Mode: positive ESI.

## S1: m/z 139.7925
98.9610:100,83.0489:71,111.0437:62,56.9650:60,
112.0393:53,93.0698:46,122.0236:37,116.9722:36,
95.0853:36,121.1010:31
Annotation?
No formula scored well. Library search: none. RT 4.6 min.

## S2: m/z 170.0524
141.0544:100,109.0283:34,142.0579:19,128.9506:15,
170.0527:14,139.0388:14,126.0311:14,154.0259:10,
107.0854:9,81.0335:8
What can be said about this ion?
C8H9O4+; most likely C8H8O4 as [M+H]+. No structure assigned. The selected precursor is its M+1 isotope peak. RT 4.8 min.

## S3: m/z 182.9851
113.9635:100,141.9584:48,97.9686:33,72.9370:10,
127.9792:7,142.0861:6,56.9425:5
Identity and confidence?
Likely inorganic or metal-containing ion. RT 4.5 min.

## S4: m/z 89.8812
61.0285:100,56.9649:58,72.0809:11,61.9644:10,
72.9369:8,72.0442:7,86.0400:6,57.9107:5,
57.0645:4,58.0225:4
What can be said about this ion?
No formula scored well. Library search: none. RT 4.5 min.

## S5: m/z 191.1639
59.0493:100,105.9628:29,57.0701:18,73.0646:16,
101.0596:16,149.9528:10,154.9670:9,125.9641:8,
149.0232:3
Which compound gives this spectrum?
C10H23O3+; most likely C10H22O3 as [M+H]+. No structure assigned. Likely class: Organooxygen compounds. RT 4.8 min.
Fragment ions: m/z 101.0596 C5H9O2+ (loss of C5H14O); m/z 73.0646 C4H9O+; m/z 59.0493 C3H7O+; m/z 57.0701 C4H9+
Possible structures for C10H22O3 [M+H]+ (probability): 0.18 1-(1-butoxypropan-2-yloxy)propan-2-ol, CCCCOCC(C)OCC(C)O; 0.05 2-(2-butoxypropoxy)propan-1-ol, CCCCOC(C)COC(C)CO; 0.77 something else

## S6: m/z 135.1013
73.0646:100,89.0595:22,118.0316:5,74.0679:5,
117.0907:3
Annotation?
Likely 2-(2-Ethoxyethoxy)ethanol, CCOCCOCCO (C6H14O3, [M+H]+). Likely class: Organooxygen compounds. RT 4.6 min.
Fragment ions: m/z 89.0595 C4H9O2+ (loss of C2H6O); m/z 73.0646 C4H9O+ (*CCOCC)
Possible structures for C6H14O3 [M+H]+ (probability): 0.80 2-(2-Ethoxyethoxy)ethanol, CCOCCOCCO; 0.20 something else

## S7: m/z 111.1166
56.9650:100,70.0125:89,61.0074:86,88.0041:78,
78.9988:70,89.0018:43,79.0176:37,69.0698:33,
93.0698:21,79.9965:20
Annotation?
Neutral losses: C3H6 to 69.0698. Low-mass fragments fit 69.0698 C5H9+. No formula scored well. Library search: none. RT 4.7 min.

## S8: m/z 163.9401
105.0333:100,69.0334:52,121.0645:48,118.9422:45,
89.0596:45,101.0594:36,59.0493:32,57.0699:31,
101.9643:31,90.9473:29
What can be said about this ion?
Likely inorganic or metal-containing ion. This scan alone may not settle the call. RT 4.8 min.

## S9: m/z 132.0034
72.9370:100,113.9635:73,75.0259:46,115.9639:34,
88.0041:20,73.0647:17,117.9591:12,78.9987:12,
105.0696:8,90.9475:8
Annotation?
No formula scored well. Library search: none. RT 4.7 min.

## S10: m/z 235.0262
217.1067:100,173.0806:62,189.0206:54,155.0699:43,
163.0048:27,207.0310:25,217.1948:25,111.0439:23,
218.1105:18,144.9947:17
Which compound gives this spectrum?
Neutral losses: CO to 207.0310, CH2O2 to 189.0206, SO3 to 155.0699. No formula scored well. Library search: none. RT 4.6 min.

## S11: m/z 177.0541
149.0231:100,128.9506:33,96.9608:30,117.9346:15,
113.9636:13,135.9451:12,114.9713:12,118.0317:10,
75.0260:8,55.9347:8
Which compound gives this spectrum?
[M+H-H2O]+ of C10H10O4; best candidate, uncertain: Monoethyl phthalate, CCOC(=O)c1ccccc1C(=O)O. Much of the strong signal is not assigned to this ion. RT 4.6 min.

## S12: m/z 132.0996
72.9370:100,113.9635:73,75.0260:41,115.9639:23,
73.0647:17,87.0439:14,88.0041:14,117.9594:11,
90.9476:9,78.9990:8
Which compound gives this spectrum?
No formula scored well. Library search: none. RT 4.5 min.

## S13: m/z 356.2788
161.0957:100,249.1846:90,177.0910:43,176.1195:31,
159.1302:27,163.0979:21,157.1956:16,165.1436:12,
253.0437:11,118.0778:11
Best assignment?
Best ion formula, uncertain: C20H38NO4+. RT 4.8 min.
Fragment ions: m/z 177.0910 C11H13O2+; m/z 176.1195 C12H16O+•; m/z 161.0957 C11H13O+; m/z 157.1956 C11H25+; m/z 118.0778 C9H10+•
Possible structures for C20H34O4 [M+NH4]+ (probability): 0.26 1,4-bis(2-tert-butylperoxypropan-2-yl)benzene, CC(C)(C)OOC(C)(C)c1ccc(C(C)(C)OOC(C)(C)C)cc1; 0.74 something else

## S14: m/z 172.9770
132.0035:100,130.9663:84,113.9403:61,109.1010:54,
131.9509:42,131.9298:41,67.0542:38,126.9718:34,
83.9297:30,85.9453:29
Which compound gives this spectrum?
Likely iron adduct ion: FeC4H7NO3+. RT 4.5 min.

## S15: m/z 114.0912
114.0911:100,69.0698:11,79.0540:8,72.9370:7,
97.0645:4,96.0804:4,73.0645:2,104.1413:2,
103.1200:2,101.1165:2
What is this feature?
C6H12NO+; most likely C6H11NO as [M+H]+. No structure assigned. RT 4.6 min.
Fragment ions: m/z 114.0911 C6H12NO+ (precursor); m/z 97.0645 C6H9O+ (loss of NH3); m/z 96.0804 C6H10N+ (loss of H2O); m/z 79.0540 C6H7+ (loss of H2O + NH3); m/z 73.0645 C4H9O+ (loss of C2H3N); m/z 69.0698 C5H9+ (loss of CH3NO)
Possible structures (probability): 0.14 Caprolactam, OC1=NCCCCC1 as [M+H]+; 0.05 Aminocaproic acid, NCCCCCC(=O)O as [M+H-H2O]+; 0.81 something else

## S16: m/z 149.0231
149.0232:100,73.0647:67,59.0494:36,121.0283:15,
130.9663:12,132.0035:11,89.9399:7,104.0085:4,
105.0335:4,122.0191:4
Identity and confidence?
Best ion formula, uncertain: C8H5O3+. Possibly formed in the source. Much of the strong signal is not assigned to this ion. RT 4.8 min.

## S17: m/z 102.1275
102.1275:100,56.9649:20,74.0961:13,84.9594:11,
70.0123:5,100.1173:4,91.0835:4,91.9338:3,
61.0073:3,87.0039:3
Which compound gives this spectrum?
C6H16N+; most likely C6H15N as [M+H]+. No structure assigned. RT 4.6 min.

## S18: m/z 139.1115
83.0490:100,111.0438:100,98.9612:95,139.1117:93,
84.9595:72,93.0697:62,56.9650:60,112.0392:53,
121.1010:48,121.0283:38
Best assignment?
Ion formula C9H15O+; adduct and structure open. RT 4.7 min.

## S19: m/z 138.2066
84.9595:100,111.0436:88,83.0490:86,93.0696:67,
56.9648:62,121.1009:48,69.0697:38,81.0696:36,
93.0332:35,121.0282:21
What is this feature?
No formula scored well. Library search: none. RT 4.6 min.

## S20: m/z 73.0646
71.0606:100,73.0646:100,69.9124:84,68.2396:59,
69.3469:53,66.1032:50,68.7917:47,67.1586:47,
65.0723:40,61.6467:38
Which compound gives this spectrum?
Ion formula C4H9O+; adduct and structure open. Possibly formed in the source. RT 4.5 min.

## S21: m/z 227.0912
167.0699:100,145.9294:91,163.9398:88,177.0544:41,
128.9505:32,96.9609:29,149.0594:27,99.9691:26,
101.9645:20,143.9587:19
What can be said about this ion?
C11H15O5+; most likely C11H14O5 as [M+H]+. No structure assigned. Much of the strong signal is not assigned to this ion. RT 4.6 min.

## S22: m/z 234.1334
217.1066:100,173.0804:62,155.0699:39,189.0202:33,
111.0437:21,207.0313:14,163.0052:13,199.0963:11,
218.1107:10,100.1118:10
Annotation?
[M+NH4]+ of C10H16O5; best candidate, uncertain: Lactone G (AA-DEG), O=C1CCCCC(=O)OCCOCCO1. RT 4.8 min.
Fragment ions: m/z 217.1066 C10H17O5+ (loss of NH3); m/z 199.0963 C10H15O4+ (loss of H2O + NH3); m/z 173.0804 C8H13O4+ (loss of C2H7NO); m/z 155.0699 C8H11O3+ (loss of C2H9NO2); m/z 111.0437 C6H7O2+
Possible structures for C10H16O5 [M+NH4]+ (probability): 0.53 Lactone G (AA-DEG), O=C1CCCCC(=O)OCCOCCO1; 0.47 something else

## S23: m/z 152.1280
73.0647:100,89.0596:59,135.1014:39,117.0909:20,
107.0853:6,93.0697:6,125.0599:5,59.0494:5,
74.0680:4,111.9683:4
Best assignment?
[M+NH4]+ of C6H14O3; best candidate, uncertain: 2-(2-Ethoxyethoxy)ethanol, CCOCCOCCO. Likely class: Organooxygen compounds. RT 4.5 min.
Fragment ions: m/z 135.1014 C6H15O3+ (loss of NH3); m/z 117.0909 C6H13O2+ (loss of H2O + NH3); m/z 89.0596 C4H9O2+ (loss of C2H9NO); m/z 73.0647 C4H9O+ (loss of C2H9NO2); m/z 59.0494 C3H7O+ (loss of C3H11NO2)
Possible structures for C6H14O3 [M+NH4]+ (probability): 0.54 2-(2-Ethoxyethoxy)ethanol, CCOCCOCCO; 0.46 something else

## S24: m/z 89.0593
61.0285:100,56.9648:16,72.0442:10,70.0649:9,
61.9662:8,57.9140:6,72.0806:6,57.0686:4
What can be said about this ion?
Tentatively Ethyl acetate, CCOC(C)=O or a related isomer (C4H8O2, [M+H]+). RT 4.7 min.
Fragment ions: m/z 61.0285 C2H5O2+ (loss of C2H4)
Possible structures for C4H8O2 [M+H]+ (probability): 0.42 Ethyl acetate, CCOC(C)=O; 0.58 something else

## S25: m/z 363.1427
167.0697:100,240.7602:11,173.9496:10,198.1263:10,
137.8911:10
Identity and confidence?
Best ion formula, uncertain: C19H23O7+. RT 4.6 min.
Fragment ions: m/z 167.0697 C9H11O3+

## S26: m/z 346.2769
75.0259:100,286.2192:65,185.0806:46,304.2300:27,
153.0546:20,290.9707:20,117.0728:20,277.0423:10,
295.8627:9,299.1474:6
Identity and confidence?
Neutral losses: C3H6 to 304.2300. No formula scored well. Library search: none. RT 4.7 min.

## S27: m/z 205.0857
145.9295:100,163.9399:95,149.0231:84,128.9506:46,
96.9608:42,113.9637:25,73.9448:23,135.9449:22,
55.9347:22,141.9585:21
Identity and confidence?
Best ion formula, uncertain: C12H13O3+. Possibly formed in the source. Much of the strong signal is not assigned to this ion. RT 4.6 min.

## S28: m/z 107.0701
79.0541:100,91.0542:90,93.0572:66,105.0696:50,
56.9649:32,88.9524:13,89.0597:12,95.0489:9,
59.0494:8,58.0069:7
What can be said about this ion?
Ion formula C4H11O3+; adduct and structure open. Much of the strong signal is not assigned to this ion. RT 4.7 min.

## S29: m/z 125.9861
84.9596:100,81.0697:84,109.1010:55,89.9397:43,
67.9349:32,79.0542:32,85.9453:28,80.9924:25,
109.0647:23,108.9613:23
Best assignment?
No formula scored well. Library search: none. RT 4.8 min.

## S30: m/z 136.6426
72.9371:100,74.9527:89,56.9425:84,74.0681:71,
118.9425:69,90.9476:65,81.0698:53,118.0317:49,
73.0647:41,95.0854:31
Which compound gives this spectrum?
No formula scored well. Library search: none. RT 4.8 min.

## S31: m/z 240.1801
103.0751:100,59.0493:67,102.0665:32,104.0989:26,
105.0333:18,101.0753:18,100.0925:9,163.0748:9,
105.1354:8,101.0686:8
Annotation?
Likely Tetraglyme, COCCOCCOCCOCCOC (C10H22O5, [M+NH4]+). Likely class: Organooxygen compounds. This scan alone may not settle the call. RT 4.5 min.
Fragment ions: m/z 103.0751 C5H11O2+ (*CCOCCOC); m/z 59.0493 C3H7O+
Possible structures for C10H22O5 [M+NH4]+ (probability): 0.77 Tetraglyme, COCCOCCOCCOCCOC; 0.04 1-methoxy-1-[1-[1-(1-methoxyethoxy)ethoxy]ethoxy]ethane, COC(C)OC(C)OC(C)OC(C)OC; 0.19 something else

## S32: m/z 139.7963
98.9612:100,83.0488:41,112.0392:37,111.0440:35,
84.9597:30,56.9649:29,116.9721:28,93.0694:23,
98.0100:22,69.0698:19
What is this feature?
No formula scored well. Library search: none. RT 4.6 min.

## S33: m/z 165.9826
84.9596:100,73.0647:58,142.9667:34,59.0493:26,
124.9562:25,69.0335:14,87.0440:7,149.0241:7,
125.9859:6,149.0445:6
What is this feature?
Likely inorganic or metal-containing ion. This scan alone may not settle the call. RT 4.5 min.

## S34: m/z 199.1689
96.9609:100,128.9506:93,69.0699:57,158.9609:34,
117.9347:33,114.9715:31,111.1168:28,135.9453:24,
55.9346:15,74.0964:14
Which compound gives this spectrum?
C12H23O2+; most likely C12H22O2 as [M+H]+. No structure assigned. Much of the strong signal is not assigned to this ion. RT 4.7 min.

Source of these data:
The study covers: Aspergillaceae sp., Meruliaceae sp.
Acquired on: Q Exactive Plus
Material: unwetted wood shavings
Extract: 50/50 methanol/water
Title: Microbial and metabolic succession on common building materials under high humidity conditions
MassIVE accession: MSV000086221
